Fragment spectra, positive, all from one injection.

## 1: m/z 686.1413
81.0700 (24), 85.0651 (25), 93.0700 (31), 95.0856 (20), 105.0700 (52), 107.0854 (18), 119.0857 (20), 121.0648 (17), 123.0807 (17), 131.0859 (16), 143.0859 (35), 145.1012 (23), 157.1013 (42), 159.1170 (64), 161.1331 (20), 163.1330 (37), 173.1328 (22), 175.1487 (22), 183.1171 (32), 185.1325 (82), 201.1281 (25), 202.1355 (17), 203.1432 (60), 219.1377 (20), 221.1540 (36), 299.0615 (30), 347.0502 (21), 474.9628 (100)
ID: Low-mass fragments fit 173.1328 C13H17+, 163.1330 C8H19O3+, 159.1170 C12H15+, 157.1013 C12H13+, 145.1012 C11H13+, 143.0859 C11H11+, 131.0859 C10H11+, 123.0807 C8H11O+, 121.0648 C8H9O+, 119.0857 C9H11+, 107.0854 C8H11+, 105.0700 C8H9+, 95.0856 C7H11+, 93.0700 C7H9+, 85.0651 C5H9O+, 81.0700 C6H9+. No confident formula. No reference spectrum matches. Elutes at 11.7 min.

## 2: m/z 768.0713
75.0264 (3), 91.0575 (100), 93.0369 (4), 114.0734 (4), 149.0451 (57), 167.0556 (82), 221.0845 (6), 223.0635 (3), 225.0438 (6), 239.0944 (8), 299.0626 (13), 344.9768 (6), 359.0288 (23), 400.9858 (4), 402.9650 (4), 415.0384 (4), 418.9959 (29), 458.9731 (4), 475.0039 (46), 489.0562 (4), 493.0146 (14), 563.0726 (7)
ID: Likely siloxane background ion. Elutes at 12.1 min.

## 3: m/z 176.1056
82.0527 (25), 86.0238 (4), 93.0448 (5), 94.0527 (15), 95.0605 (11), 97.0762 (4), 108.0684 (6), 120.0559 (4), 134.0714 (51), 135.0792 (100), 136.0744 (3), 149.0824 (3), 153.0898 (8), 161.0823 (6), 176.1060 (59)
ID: Low-mass fragments fit 161.0823 C8H9N4+, 134.0714 C7H8N3+. No confident formula. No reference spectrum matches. Elutes at 11.9 min.

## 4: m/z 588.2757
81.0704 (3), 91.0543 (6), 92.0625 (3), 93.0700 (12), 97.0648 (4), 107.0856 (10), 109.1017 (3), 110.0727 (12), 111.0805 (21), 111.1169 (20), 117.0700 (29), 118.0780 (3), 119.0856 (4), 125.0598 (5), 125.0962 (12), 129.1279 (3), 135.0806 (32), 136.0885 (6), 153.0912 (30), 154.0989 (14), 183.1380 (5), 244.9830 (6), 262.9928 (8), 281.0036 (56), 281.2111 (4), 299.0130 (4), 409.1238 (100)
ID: Low-mass fragments fit 153.0912 C9H13O2+, 135.0806 C9H11O+, 125.0962 C8H13O+, 117.0700 C9H9+, 111.1169 C8H15+, 111.0805 C7H11O+, 107.0856 C8H11+, 93.0700 C7H9+, 91.0543 C7H7+. No confident formula. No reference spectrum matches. Elutes at 11.8 min.

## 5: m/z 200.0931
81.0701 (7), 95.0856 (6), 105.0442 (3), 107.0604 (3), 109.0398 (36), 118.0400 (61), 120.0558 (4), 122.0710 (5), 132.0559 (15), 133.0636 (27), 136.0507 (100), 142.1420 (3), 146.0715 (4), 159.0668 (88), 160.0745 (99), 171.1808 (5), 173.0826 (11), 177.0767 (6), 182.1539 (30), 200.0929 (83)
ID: The ion is C10H10N5+. Elutes at 11.9 min.
Peak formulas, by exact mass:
  118.0400 C6H4N3+ (loss of C4H6N2)
  120.0558 C6H6N3+ (loss of C4H4N2)
  122.0710 C6H8N3+ (loss of C4H2N2)
  132.0559 C7H6N3+ (loss of C3H4N2)
  133.0636 C7H7N3+•
  159.0668 C8H7N4+ (loss of C2H3N)
  160.0745 C8H8N4+•
  173.0826 C9H9N4+ (loss of HCN)
  200.0929 C10H10N5+ (precursor)

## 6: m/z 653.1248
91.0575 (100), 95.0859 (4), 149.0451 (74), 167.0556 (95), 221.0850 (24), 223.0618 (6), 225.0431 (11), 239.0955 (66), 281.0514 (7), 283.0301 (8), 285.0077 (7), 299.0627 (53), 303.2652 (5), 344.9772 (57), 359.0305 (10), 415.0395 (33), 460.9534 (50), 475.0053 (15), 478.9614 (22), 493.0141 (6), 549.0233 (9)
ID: Likely siloxane background ion. Elutes at 12.3 min.

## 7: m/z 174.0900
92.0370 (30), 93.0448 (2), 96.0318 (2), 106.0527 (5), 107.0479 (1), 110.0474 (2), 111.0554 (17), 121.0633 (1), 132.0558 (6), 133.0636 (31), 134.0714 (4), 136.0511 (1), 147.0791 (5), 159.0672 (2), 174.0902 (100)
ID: Losses from the precursor: HCN to 147.0791. Low-mass fragments fit 134.0714 C7H8N3+, 132.0558 C7H6N3+. No confident formula. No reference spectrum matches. Elutes at 11.9 min.

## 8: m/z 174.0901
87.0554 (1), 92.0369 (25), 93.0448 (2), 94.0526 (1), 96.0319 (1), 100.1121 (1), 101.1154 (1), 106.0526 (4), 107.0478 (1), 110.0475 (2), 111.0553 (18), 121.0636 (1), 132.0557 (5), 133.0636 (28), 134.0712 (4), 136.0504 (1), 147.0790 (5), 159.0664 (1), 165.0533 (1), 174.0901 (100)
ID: Losses from the precursor: HCN to 147.0790. Low-mass fragments fit 134.0712 C7H8N3+, 132.0557 C7H6N3+. No confident formula. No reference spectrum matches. Elutes at 11.7 min.

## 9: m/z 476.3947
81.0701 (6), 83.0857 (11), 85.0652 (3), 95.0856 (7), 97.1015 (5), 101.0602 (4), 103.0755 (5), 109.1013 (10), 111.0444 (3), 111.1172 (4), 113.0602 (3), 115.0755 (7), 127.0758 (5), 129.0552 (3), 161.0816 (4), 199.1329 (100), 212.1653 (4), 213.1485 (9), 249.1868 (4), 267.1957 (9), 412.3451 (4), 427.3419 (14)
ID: C26H54NO6+; most likely C26H50O6 as [M+NH4]+. No structure assigned. A better scan would help confirm this. Elutes at 11.8 min.
Peak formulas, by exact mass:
  81.0701 C6H9+
  83.0857 C6H11+
  95.0856 C7H11+
  97.1015 C7H13+
  101.0602 C5H9O2+
  103.0755 C5H11O2+
  109.1013 C8H13+
  111.1172 C8H15+
  115.0755 C6H11O2+
  127.0758 C7H11O2+
  199.1329 C11H19O3+
  212.1653 C12H22NO2+
  213.1485 C12H21O3+
  427.3419 C25H47O5+ (loss of CH7NO)

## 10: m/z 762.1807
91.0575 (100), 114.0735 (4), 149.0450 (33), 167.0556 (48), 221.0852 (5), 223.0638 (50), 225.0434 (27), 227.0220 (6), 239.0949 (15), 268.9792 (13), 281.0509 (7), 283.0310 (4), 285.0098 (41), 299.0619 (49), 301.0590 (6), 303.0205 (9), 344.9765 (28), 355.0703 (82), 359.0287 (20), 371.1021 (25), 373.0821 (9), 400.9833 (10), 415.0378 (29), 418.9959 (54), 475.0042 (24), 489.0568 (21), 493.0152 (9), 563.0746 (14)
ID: Likely siloxane background ion. Elutes at 12.2 min.

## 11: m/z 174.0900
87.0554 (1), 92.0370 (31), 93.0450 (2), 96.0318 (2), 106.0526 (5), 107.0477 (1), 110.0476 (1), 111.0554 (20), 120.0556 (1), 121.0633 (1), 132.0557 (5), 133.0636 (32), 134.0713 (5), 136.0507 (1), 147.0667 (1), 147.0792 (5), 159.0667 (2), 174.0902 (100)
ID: Losses from the precursor: HCN to 147.0792. Low-mass fragments fit 159.0667 C8H7N4+, 134.0713 C7H8N3+, 132.0557 C7H6N3+. No confident formula. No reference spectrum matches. Elutes at 12.2 min.

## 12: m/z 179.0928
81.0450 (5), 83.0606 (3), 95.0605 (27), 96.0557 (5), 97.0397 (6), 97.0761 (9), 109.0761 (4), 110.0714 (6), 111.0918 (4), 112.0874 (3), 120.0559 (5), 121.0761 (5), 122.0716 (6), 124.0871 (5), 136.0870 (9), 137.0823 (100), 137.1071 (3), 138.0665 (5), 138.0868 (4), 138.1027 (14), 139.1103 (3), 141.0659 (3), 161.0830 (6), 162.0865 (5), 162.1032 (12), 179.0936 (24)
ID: C8H11N4O+; most likely C8H10N4O as [M+H]+. No structure assigned. Elutes at 12.3 min.
Peak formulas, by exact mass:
  81.0450 C4H5N2+ (loss of C4H6N2O)
  95.0605 C5H7N2+ (loss of C3H4N2O)
  96.0557 C4H6N3+ (loss of C4H5NO)
  97.0397 C4H5N2O+ (loss of C4H6N2)
  97.0761 C5H9N2+ (loss of C3H2N2O)
  109.0761 C6H9N2+ (loss of C2H2N2O)
  110.0714 C5H8N3+ (loss of C3H3NO)
  111.0918 C6H11N2+ (loss of C2N2O)
  120.0559 C6H6N3+ (loss of C2H5NO)
  121.0761 C7H9N2+ (loss of CH2N2O)
  122.0716 C6H8N3+ (loss of C2H3NO)
  124.0871 C6H10N3+ (loss of C2HNO)
  136.0870 C7H10N3+ (loss of HNCO)
  137.0823 C6H9N4+ (loss of C2H2O)
  138.0665 C6H8N3O+ (loss of C2H3N)
  161.0830 C8H9N4+ (loss of H2O)
  179.0936 C8H11N4O+ (precursor)

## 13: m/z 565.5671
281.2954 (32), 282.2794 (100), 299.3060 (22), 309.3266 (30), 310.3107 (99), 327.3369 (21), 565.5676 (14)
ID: Likely N-[2-(hexadecanoylamino)ethyl]octadecanamide, CCCCCCCCCCCCCCCCCC(=O)NCCNC(=O)CCCCCCCCCCCCCCC or a close isomer (C36H72N2O2, [M+H]+). Likely class: Fatty Acyls. Elutes at 12.2 min.
Peak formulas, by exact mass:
  281.2954 C18H37N2+
  282.2794 C18H36NO+
  299.3060 C18H39N2O+
  309.3266 C20H41N2+
  310.3107 C20H40NO+
  327.3369 C20H43N2O+
  565.5676 C36H73N2O2+ (precursor)
Possible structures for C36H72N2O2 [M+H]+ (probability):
  N-[2-(hexadecanoylamino)ethyl]octadecanamide, CCCCCCCCCCCCCCCCCC(=O)NCCNC(=O)CCCCCCCCCCCCCCC, p=0.73
  none of these, p=0.27

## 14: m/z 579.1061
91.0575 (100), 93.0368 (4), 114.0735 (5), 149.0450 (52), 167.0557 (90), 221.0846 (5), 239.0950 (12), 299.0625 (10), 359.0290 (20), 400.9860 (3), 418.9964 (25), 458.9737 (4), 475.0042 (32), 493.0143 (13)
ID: Likely siloxane background ion. Elutes at 12.3 min.

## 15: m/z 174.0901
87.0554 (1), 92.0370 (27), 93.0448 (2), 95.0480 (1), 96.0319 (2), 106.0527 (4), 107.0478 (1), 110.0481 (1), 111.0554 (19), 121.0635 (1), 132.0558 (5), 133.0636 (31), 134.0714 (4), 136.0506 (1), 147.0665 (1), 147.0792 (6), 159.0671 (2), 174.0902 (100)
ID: Losses from the precursor: HCN to 147.0792. Low-mass fragments fit 159.0671 C8H7N4+, 134.0714 C7H8N3+, 132.0558 C7H6N3+. No confident formula. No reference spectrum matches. Elutes at 12.1 min.

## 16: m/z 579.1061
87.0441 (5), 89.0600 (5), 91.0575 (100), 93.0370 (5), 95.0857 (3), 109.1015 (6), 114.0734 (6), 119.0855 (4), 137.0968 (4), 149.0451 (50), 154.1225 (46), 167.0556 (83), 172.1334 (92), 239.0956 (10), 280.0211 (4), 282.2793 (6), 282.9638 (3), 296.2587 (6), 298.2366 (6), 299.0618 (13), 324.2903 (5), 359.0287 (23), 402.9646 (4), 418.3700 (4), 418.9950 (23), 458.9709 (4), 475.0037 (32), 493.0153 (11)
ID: Likely siloxane background ion. A better scan would help confirm this. Elutes at 11.9 min.

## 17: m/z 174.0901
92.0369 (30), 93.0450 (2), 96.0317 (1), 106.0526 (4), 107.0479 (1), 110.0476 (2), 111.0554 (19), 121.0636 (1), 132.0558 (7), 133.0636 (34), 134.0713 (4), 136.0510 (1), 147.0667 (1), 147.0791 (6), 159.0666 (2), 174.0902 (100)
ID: Losses from the precursor: HCN to 147.0791. Low-mass fragments fit 134.0713 C7H8N3+, 132.0558 C7H6N3+. No confident formula. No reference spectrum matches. Elutes at 12.0 min.

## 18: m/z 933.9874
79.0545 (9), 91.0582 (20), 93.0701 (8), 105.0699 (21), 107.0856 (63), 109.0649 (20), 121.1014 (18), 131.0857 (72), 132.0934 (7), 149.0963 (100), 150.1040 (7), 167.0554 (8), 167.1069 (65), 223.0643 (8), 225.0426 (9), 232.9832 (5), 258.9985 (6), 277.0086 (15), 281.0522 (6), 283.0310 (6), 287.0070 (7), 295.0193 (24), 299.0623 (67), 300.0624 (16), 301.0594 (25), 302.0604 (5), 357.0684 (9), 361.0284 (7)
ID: Low-mass fragments fit 167.1069 C10H15O2+, 149.0963 C10H13O+, 131.0857 C10H11+, 121.1014 C9H13+, 109.0649 C7H9O+, 107.0856 C8H11+, 105.0699 C8H9+, 93.0701 C7H9+, 79.0545 C6H7+. No confident formula. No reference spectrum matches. Elutes at 12.0 min.

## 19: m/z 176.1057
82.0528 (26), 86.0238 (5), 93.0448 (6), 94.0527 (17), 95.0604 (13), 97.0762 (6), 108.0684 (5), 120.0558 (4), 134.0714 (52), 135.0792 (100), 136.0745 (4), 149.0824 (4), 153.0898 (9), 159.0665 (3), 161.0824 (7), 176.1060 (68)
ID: Low-mass fragments fit 161.0824 C8H9N4+, 134.0714 C7H8N3+. No confident formula. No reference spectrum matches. Elutes at 12.0 min.

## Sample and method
Source given for the study: environmental samples
Acquired on: Q Exactive
Study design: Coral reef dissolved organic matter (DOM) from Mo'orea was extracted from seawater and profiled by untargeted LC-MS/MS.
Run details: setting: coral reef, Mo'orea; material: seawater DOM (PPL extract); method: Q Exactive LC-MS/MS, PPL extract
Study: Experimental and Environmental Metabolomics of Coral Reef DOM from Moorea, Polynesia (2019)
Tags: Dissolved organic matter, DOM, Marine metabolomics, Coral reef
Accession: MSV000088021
